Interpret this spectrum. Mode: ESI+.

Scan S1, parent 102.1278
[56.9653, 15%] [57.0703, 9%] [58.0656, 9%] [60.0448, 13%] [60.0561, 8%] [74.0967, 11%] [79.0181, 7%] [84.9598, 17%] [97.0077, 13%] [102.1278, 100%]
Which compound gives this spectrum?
Likely formula C6H15N ([M+H]+, ion C6H16N+). Elutes at 553 s.
